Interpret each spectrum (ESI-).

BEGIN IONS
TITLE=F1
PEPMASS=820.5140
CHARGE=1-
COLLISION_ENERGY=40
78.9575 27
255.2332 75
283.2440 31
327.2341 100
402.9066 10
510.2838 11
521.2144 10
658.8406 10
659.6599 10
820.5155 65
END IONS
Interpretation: Ion C45H75NO10P-, likely [M-H]- of C45H76NO10P; structure open. Elutes at 342 s.

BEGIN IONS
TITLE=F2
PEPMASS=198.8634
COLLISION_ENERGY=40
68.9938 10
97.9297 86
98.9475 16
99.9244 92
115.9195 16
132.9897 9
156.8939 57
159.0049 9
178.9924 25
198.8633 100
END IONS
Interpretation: Reads as inorganic or metal-containing ion. Elutes at 343 s.

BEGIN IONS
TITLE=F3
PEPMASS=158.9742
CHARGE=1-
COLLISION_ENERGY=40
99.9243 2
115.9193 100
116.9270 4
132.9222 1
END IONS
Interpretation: Reads as inorganic or metal-containing ion. Elutes at 343 s.

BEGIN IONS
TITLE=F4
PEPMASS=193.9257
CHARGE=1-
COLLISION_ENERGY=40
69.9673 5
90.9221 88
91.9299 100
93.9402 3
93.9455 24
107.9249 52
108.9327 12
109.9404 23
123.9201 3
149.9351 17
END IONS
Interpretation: Reads as inorganic or metal-containing ion. Elutes at 352 s.

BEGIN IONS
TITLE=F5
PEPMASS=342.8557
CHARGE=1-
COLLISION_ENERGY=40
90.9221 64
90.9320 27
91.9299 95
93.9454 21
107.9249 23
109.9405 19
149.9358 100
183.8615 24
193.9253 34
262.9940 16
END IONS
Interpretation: Reads as inorganic or metal-containing ion. Elutes at 354 s.

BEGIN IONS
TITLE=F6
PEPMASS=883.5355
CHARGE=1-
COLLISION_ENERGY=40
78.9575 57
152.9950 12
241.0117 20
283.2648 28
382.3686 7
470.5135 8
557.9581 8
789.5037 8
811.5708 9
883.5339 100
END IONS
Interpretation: Ion formula C47H80O13P-; adduct and structure open. Elutes at 354 s.

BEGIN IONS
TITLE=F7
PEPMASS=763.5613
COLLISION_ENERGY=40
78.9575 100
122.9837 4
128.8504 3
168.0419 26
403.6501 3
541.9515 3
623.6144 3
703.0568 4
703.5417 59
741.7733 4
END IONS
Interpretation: Tentative composition C40H80N2O9P-. Much of the strong signal is not assigned to this ion. Elutes at 355 s.

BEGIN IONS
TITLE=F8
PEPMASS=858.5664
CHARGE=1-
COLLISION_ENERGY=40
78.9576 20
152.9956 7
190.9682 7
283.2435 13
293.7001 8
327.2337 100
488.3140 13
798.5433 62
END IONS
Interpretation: Probably PC O-40:9, C48H80NO7P, as [M+HCOO]-. Elutes at 359 s.
Peaks:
- m/z 798.5433 C47H77NO7P- loss of C2H4O2
- m/z 488.3140 C25H47NO6P-
- m/z 283.2435 C21H31-
- m/z 152.9956 C3H6O5P-

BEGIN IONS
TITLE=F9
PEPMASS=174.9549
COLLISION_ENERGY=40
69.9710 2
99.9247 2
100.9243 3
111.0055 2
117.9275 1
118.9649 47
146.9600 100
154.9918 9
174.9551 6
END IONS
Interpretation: Reads as inorganic or metal-containing ion. Elutes at 368 s.

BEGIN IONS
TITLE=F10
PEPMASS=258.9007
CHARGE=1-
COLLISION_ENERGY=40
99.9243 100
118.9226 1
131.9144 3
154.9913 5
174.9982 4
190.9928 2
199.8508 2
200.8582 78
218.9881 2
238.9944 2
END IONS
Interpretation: Reads as inorganic or metal-containing ion. Elutes at 368 s.

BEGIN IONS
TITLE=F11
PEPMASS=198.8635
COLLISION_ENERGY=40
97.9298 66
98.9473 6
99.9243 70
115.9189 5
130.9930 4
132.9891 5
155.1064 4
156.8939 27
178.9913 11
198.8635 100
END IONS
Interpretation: Reads as inorganic or metal-containing ion. Elutes at 371 s.

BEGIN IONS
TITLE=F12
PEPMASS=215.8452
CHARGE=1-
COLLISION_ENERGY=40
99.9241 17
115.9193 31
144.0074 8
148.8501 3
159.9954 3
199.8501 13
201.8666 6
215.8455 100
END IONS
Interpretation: Reads as inorganic or metal-containing ion. Elutes at 372 s.

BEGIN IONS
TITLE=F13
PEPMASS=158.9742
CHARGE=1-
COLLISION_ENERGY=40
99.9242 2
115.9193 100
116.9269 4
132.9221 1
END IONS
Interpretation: Reads as inorganic or metal-containing ion. Elutes at 374 s.

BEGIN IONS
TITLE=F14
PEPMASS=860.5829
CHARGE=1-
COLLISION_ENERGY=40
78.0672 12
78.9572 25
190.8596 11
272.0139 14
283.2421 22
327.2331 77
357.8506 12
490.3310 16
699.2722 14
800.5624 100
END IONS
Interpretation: Ion formula C49H83NO9P-; adduct and structure open. Elutes at 375 s.

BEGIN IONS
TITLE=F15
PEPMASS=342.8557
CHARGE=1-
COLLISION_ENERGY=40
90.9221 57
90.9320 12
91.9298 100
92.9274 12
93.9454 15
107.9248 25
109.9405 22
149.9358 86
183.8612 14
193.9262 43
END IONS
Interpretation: Reads as inorganic or metal-containing ion. Elutes at 378 s.

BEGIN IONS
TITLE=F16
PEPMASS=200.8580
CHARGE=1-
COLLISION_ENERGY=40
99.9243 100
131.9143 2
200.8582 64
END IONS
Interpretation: Reads as inorganic or metal-containing ion. Elutes at 379 s.

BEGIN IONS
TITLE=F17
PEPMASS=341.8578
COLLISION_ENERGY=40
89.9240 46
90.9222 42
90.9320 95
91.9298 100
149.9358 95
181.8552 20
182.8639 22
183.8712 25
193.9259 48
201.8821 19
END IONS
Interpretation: Reads as inorganic or metal-containing ion. Elutes at 380 s.

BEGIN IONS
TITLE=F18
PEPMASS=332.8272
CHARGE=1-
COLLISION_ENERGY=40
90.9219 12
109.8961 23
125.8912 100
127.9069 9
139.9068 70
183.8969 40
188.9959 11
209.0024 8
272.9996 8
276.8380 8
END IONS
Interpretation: Reads as inorganic or metal-containing ion. Elutes at 380 s.

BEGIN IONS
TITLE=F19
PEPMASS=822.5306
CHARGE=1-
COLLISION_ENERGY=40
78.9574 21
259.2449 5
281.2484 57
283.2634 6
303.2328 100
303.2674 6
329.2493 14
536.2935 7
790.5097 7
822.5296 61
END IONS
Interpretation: Probably PS 39:5, C45H78NO10P, as [M-H]-. Elutes at 382 s.
Peaks:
- m/z 822.5296 precursor
- m/z 303.2328 C20H31O2-
- m/z 283.2634 C18H35O2-
- m/z 281.2484 C18H33O2-

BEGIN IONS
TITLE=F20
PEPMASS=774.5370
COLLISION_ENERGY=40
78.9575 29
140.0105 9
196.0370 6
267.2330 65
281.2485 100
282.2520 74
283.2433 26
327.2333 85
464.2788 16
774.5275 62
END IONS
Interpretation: Tentative composition C42H78O10P-. The spectrum may be mixed. Elutes at 382 s.

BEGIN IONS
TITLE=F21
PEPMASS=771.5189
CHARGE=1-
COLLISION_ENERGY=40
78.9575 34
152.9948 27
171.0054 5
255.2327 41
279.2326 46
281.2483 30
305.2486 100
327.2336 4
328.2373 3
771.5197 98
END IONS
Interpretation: Probably PE O-40:9, C45H74NO7P, as [M-H]-. What was isolated is the M+1 isotope of that ion. Elutes at 383 s.

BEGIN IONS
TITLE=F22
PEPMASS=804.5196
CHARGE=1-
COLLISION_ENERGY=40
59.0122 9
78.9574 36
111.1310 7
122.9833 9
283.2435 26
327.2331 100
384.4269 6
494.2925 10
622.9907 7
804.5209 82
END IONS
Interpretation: Tentatively the lipid PE 40:7;O (C45H76NO9P, [M-H]-). The call may need more than this one scan. Elutes at 383 s.
Peaks:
- m/z 804.5209 precursor
- m/z 327.2331 C22H31O2-
- m/z 283.2435 C21H31-

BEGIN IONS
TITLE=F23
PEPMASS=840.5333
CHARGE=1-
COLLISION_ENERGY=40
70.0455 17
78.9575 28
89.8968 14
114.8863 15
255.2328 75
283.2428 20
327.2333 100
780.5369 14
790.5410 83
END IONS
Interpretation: Tentative composition C46H80ClNO8P-. Elutes at 387 s.
Peaks:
- m/z 327.2333 C22H31O2-
- m/z 283.2428 C21H31-
- m/z 255.2328 C16H31O2-

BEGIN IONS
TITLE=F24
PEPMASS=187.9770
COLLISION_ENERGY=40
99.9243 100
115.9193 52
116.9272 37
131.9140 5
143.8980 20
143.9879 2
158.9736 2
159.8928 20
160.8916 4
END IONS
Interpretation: Reads as inorganic or metal-containing ion. Elutes at 387 s.

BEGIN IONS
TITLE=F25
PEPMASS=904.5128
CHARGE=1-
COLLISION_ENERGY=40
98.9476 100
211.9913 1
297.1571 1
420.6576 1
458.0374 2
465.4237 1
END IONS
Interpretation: Tentative composition C46H80ClNO12P-. Another ion of the same compound would help confirm this. Elutes at 389 s.

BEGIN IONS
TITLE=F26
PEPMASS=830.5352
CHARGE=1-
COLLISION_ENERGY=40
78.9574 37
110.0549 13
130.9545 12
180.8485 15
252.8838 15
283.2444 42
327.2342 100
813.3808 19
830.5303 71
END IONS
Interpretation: Tentative composition C47H77NO9P-. A better scan would help confirm this. Elutes at 396 s.

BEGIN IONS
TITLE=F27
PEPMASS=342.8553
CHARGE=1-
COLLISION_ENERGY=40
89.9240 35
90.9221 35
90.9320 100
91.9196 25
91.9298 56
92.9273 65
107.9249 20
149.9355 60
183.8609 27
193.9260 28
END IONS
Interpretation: Reads as inorganic or metal-containing ion. Elutes at 402 s.

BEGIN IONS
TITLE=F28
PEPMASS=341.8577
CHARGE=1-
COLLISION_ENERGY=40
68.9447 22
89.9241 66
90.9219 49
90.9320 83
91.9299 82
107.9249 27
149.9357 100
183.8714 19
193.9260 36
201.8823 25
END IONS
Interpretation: Reads as inorganic or metal-containing ion. Elutes at 404 s.

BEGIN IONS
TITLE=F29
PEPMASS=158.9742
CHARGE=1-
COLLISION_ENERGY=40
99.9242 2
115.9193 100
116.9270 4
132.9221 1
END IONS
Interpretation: Reads as inorganic or metal-containing ion. Elutes at 405 s.

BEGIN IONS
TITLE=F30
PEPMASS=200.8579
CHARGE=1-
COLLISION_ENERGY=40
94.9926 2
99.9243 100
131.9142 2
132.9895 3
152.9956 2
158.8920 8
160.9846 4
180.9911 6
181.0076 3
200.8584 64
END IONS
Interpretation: Reads as inorganic or metal-containing ion. Elutes at 408 s.

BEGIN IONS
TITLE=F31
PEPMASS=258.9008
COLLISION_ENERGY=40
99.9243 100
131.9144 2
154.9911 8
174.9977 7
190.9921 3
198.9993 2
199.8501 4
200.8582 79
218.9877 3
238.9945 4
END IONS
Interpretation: Reads as inorganic or metal-containing ion. Elutes at 410 s.

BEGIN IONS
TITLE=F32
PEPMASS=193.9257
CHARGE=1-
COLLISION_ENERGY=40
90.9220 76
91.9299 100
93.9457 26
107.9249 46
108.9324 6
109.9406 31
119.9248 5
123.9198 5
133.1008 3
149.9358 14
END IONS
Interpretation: Reads as inorganic or metal-containing ion. Elutes at 411 s.

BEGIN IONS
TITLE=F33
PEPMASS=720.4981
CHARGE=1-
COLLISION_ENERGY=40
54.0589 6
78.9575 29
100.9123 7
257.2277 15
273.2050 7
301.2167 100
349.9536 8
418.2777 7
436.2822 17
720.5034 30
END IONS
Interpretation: No formula scored well. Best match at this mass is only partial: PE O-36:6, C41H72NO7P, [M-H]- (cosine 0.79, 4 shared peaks). Elutes at 422 s.

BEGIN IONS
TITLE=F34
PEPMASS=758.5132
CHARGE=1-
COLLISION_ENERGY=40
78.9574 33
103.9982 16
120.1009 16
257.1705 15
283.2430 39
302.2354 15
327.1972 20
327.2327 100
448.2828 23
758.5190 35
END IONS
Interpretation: Ion C44H73NO7P-, likely [M-H]- of C44H74NO7P; structure open. Likely class: Glycerophospholipids. Elutes at 426 s.
Peaks:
- m/z 758.5190 precursor
- m/z 448.2828 C22H43NO6P-
- m/z 327.2327 C22H31O2-
- m/z 327.1972 C17H30NO3P-•
- m/z 283.2430 C21H31-
- m/z 103.9982 C2H2NO4-

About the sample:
Source: Mus musculus
Mass spectrometer: Thermo Q Exactive Plus Orbitrap
Sample: method: negative ion mode, reversed phase C18; genotype: Fgf21 floxed control (wild type); time: 3 days post-surgery; treatment: transverse aortic constriction; material: heart; sample source: Heart
Data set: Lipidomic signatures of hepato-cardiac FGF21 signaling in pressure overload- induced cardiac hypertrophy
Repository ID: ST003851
